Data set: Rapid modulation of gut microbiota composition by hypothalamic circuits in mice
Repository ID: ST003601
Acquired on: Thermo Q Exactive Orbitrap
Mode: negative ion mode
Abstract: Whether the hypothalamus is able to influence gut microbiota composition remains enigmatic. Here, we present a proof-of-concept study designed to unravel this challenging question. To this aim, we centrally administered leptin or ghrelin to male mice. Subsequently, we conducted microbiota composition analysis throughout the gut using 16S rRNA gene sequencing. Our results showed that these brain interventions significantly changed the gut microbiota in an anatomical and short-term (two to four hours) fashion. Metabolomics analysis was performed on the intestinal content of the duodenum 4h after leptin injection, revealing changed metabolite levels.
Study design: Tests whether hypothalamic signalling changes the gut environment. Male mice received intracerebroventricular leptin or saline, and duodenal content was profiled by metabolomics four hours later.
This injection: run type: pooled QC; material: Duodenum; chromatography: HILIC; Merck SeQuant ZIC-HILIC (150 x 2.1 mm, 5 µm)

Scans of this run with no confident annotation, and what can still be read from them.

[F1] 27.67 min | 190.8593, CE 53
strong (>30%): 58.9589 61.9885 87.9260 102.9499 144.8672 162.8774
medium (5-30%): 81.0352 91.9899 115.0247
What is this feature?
Reads as inorganic or metal-containing ion. The spectrum may be mixed.

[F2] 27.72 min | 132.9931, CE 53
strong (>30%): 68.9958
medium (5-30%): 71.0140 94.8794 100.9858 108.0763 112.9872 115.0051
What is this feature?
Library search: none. Formula: undetermined. By mass alone: 71.0140 C3H3O2-. The spectrum may be mixed.

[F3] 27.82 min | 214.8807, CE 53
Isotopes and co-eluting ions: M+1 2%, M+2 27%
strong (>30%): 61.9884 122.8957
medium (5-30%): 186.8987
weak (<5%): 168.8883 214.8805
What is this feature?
Reads as inorganic or metal-containing ion.

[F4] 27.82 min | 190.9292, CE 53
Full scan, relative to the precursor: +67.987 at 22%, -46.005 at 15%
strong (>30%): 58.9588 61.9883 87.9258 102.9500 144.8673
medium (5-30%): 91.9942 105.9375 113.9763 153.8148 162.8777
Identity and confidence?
Reads as inorganic or metal-containing ion.

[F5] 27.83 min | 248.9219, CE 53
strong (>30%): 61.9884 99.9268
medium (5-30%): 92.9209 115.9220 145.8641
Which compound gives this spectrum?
Reads as inorganic or metal-containing ion.

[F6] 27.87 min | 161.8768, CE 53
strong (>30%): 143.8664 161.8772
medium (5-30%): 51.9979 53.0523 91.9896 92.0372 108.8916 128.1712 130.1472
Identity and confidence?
Reads as inorganic or metal-containing ion. This scan alone may not settle the call.

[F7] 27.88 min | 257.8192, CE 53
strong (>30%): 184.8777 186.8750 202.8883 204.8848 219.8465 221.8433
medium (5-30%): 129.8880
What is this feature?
Reads as inorganic or metal-containing ion.

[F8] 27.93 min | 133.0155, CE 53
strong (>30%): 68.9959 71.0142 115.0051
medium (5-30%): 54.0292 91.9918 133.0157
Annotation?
Best ion formula, uncertain: C5HN4O-. This scan alone may not settle the call. Much of the strong signal is not assigned to this ion. The spectrum may be mixed.

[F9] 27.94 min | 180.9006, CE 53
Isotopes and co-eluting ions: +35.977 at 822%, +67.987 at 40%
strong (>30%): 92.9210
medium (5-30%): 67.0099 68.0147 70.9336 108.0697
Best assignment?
Reads as inorganic or metal-containing ion. This scan alone may not settle the call.

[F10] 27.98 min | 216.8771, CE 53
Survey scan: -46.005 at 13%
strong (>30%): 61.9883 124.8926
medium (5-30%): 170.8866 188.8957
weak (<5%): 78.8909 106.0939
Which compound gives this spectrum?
Reads as inorganic or metal-containing ion.

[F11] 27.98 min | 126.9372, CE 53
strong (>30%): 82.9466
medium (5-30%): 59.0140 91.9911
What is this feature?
Reads as inorganic or metal-containing ion. This scan alone may not settle the call.

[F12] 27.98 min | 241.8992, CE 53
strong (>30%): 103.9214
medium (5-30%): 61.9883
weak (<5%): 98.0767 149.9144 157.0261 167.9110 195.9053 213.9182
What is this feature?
Reads as inorganic or metal-containing ion.

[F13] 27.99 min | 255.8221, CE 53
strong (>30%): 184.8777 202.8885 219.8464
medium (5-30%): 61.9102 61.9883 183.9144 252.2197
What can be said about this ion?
Reads as inorganic or metal-containing ion.

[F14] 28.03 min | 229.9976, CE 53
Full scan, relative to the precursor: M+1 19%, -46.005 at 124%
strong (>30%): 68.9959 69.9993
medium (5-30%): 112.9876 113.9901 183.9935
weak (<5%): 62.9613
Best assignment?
Best ion formula, uncertain: C4H3F6O4-. The selected precursor is its M+1 isotope peak.

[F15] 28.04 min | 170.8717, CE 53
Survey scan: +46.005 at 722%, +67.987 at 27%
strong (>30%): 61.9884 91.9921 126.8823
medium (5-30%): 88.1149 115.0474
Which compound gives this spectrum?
Reads as inorganic or metal-containing ion.

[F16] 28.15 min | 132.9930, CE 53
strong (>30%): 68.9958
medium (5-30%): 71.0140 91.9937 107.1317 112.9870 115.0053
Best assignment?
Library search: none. Formula: undetermined. By mass alone: 71.0140 C3H3O2-. The spectrum may be mixed.

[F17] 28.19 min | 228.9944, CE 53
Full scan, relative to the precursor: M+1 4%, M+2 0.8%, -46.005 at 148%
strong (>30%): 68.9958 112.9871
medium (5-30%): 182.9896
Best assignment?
Composition C4H3F6O4-; not identified further. Likely class: Organooxygen compounds.

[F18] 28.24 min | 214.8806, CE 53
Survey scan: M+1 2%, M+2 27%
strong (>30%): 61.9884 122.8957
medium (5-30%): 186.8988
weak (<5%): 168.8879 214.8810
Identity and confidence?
Reads as inorganic or metal-containing ion.

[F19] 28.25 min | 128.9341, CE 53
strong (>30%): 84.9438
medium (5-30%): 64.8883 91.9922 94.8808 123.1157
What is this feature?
Reads as inorganic or metal-containing ion.

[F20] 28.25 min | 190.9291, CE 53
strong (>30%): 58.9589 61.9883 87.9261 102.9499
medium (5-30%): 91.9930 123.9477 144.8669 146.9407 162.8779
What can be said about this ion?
Reads as inorganic or metal-containing ion.

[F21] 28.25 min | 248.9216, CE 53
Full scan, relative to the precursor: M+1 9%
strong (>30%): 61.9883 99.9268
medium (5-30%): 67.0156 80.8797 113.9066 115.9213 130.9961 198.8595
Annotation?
Reads as inorganic or metal-containing ion. This scan alone may not settle the call.

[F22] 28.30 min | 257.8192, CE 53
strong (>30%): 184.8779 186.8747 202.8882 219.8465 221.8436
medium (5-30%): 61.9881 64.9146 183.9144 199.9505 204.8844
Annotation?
Reads as inorganic or metal-containing ion.

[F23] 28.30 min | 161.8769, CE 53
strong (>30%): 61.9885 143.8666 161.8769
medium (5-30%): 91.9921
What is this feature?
Reads as inorganic or metal-containing ion. This scan alone may not settle the call.

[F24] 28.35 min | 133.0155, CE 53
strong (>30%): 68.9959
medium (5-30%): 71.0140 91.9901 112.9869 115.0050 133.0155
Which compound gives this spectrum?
Best ion formula, uncertain: C5HN4O-. This scan alone may not settle the call. Much of the strong signal is not assigned to this ion. The spectrum may be mixed.

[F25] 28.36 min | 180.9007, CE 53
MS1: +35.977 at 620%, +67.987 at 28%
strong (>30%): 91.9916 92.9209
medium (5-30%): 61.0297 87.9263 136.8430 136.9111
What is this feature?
Reads as inorganic or metal-containing ion.

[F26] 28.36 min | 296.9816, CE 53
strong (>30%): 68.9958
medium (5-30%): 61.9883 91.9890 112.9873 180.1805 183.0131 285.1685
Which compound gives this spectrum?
Best ion formula, uncertain: C5H4F6NaO6-. Another ion of the same compound would help confirm this.

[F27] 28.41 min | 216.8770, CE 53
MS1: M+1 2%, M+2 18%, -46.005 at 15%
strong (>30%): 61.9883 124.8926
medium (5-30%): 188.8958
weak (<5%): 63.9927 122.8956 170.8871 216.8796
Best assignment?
Reads as inorganic or metal-containing ion.

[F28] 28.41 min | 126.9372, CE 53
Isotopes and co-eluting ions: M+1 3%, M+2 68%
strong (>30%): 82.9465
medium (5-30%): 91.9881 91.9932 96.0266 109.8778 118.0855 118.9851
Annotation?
Reads as inorganic or metal-containing ion. This scan alone may not settle the call.

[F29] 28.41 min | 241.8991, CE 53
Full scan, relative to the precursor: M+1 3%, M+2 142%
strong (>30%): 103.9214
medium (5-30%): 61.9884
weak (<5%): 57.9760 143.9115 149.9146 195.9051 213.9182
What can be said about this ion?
Reads as inorganic or metal-containing ion.

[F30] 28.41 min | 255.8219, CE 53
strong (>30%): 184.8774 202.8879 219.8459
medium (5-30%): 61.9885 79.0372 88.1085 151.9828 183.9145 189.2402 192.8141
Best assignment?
Reads as inorganic or metal-containing ion.
